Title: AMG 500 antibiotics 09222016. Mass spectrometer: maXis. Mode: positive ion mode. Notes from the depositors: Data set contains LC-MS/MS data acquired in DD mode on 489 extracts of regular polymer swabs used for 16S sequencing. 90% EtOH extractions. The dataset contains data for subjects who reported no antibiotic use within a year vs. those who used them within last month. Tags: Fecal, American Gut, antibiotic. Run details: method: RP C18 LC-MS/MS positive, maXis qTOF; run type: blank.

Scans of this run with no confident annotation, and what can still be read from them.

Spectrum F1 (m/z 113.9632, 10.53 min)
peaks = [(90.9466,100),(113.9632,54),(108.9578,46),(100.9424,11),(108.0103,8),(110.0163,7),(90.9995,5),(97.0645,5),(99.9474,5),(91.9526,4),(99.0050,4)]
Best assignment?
Reads as inorganic or metal-containing ion.

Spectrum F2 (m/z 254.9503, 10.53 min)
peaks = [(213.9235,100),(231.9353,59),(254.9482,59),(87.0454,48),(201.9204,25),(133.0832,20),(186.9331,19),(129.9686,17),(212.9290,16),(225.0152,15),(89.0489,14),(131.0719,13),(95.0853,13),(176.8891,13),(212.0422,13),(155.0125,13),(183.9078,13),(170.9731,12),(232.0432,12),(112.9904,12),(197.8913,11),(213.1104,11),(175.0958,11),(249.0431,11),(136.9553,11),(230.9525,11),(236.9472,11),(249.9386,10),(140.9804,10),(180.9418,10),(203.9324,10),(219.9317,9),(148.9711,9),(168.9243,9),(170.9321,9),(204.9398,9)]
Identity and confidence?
Best ion formula, uncertain: C7H6Cl3N2O2+. This scan alone may not settle the call. Much of the strong signal is not assigned to this ion.

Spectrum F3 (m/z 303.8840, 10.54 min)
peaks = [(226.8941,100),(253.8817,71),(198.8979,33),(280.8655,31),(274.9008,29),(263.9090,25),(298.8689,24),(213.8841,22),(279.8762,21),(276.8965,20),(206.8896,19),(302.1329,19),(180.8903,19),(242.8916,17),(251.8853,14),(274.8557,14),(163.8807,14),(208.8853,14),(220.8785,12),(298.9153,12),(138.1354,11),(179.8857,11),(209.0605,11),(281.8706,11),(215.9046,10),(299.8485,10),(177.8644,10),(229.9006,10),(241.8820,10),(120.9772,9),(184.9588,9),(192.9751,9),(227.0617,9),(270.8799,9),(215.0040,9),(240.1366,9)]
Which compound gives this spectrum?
Best ion formula, uncertain: C4H5Cl2KNO6S+. This scan alone may not settle the call. Much of the strong signal is not assigned to this ion.

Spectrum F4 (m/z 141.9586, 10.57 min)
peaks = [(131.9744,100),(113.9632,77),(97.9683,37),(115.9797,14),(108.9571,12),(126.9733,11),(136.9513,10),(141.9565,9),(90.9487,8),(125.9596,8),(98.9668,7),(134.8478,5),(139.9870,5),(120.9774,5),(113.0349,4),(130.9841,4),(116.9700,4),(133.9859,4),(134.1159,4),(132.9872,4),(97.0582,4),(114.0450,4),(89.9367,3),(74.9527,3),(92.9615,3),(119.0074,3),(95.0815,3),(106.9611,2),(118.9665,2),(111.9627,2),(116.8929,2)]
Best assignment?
Reads as inorganic or metal-containing ion.

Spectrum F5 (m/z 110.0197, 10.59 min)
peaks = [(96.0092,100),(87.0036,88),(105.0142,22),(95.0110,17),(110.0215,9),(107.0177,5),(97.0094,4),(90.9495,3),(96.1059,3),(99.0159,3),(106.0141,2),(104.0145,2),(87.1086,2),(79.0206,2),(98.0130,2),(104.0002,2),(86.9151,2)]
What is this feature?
Reads as magnesium adduct ion (MgC2H4N3O+). This scan alone may not settle the call.

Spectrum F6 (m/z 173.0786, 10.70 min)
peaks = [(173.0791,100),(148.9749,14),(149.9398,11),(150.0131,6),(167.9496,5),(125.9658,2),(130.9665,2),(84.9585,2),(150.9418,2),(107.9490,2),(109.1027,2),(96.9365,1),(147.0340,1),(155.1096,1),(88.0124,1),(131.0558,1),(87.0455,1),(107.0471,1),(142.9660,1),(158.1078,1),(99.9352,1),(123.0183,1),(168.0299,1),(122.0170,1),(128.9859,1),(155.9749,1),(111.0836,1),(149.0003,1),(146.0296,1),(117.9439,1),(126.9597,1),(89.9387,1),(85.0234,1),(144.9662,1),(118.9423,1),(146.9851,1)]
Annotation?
Best ion formula, uncertain: C6H14NaO4+. This spectrum alone may not be enough to confirm it.

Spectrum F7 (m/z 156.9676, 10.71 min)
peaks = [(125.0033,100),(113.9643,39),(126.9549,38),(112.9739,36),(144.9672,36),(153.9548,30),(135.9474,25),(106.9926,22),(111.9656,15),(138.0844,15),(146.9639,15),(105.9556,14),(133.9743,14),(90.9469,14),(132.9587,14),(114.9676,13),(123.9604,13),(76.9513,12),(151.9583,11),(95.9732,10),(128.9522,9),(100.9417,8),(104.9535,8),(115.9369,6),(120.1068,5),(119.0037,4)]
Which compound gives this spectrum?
Reads as inorganic or metal-containing ion. This scan alone may not settle the call.

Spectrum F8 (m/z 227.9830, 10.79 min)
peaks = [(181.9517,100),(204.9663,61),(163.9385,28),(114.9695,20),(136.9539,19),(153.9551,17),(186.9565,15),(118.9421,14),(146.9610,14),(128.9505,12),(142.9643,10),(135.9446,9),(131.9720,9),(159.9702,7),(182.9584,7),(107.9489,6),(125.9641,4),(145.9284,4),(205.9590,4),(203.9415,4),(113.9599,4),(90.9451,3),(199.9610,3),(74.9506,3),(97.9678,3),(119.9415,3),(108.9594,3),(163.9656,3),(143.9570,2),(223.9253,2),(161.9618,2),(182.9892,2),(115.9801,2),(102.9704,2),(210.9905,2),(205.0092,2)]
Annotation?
Reads as inorganic or metal-containing ion.
